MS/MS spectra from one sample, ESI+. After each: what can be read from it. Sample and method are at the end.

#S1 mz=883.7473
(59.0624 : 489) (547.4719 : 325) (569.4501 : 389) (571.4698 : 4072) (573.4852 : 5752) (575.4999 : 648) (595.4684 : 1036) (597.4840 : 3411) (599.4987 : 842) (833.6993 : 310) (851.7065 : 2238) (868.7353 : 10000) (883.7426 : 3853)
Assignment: Best ion formula, uncertain: C55H99N2O6+. This ion alone may not settle the call. Confidence 0.54. RT 591 s.

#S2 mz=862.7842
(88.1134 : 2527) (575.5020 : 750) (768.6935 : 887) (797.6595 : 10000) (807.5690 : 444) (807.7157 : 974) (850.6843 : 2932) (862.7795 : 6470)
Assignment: Best ion formula, uncertain: C54H104NO6+. Some main peaks are unassigned, so the spectrum may be mixed. RT 592 s.

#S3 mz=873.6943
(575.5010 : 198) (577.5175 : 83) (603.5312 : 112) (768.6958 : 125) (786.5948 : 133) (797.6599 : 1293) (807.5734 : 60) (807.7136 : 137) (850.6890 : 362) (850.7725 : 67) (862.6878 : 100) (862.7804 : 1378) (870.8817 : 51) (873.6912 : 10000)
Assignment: The ion is C55H94NaO6+. This scan alone may not settle the call. RT 592 s.

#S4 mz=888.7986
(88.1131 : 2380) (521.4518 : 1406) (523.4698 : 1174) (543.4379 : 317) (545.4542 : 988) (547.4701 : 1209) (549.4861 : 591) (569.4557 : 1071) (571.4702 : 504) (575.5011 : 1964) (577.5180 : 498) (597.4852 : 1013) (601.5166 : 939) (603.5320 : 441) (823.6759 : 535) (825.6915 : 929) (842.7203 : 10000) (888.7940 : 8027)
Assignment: Best ion formula, uncertain: C56H106NO6+. RT 595 s.

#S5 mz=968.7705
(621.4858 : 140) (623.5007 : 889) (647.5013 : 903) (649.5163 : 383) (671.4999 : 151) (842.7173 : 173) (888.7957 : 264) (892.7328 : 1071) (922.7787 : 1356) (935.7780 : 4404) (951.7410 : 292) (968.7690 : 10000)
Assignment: The ion is C63H102NO6+. RT 596 s.

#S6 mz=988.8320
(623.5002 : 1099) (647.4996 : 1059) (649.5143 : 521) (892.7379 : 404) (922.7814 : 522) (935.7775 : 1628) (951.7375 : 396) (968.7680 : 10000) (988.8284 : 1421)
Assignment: Best ion formula, uncertain: C64H110NO6+. Some main peaks are unassigned, so the spectrum may be mixed. RT 596 s.

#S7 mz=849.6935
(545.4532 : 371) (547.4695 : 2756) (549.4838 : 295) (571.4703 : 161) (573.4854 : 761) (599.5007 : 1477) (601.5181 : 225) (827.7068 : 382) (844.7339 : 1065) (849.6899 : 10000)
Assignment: Best ion formula, uncertain: C53H94NaO6+. Confidence 0.67. RT 598 s.

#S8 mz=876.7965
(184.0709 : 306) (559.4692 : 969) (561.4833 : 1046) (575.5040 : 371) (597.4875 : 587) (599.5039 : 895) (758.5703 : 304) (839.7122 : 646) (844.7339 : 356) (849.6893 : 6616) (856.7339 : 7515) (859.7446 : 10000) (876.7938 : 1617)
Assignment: Best ion formula, uncertain: C55H106NO6+. This scan alone may not settle the call. Some main peaks are unassigned, so the spectrum may be mixed. RT 598 s.

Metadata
Organism or sample type: Homo sapiens
Material: plasma
Data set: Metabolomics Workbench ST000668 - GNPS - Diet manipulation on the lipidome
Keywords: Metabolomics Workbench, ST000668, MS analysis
